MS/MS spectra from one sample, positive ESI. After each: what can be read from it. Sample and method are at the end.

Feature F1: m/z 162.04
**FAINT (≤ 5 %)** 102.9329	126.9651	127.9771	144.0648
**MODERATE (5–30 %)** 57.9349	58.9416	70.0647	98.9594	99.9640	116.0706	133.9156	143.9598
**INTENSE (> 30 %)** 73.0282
Low-mass fragments fit 73.0282 C3H5O2+. Observed at 0.7 min.

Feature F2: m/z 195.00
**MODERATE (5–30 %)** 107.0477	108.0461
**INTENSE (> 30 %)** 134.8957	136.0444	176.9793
Likely inorganic or metal-containing ion. A better scan would help confirm this. Confidence 0.78. Observed at 0.7 min.

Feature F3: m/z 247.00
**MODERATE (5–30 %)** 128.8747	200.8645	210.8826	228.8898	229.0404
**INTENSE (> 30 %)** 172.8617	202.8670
Likely inorganic or metal-containing ion. Confidence 0.80. Observed at 0.7 min.

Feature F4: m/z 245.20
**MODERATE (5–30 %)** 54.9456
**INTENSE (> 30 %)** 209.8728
Likely inorganic or metal-containing ion. A better scan would help confirm this. Confidence 0.78. Observed at 0.7 min.

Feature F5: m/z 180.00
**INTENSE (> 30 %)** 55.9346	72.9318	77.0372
Likely inorganic or metal-containing ion. A better scan would help confirm this. Confidence 0.78. Observed at 0.7 min.

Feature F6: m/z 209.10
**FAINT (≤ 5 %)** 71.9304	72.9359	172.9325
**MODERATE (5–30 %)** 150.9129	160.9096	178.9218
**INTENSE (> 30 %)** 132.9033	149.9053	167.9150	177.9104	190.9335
Likely inorganic or metal-containing ion. Confidence 0.80. Observed at 0.7 min.

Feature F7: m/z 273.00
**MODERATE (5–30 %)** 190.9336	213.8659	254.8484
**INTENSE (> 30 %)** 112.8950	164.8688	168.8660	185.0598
Likely inorganic or metal-containing ion. A better scan would help confirm this. Confidence 0.78. Observed at 0.7 min.

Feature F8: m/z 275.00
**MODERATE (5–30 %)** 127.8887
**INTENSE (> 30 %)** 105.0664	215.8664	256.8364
Likely inorganic or metal-containing ion. A better scan would help confirm this. Confidence 0.78. Observed at 0.7 min.

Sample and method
Species: Mus musculus
Acquired on: ABI Sciex 5600 TripleTOF
Study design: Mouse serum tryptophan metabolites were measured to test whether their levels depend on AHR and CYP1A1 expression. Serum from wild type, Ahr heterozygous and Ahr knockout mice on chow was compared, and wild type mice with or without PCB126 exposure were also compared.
Genotype: Ahr knockout (Ahr-/-)
Treatment: none (chow diet)
Material: serum
Sample: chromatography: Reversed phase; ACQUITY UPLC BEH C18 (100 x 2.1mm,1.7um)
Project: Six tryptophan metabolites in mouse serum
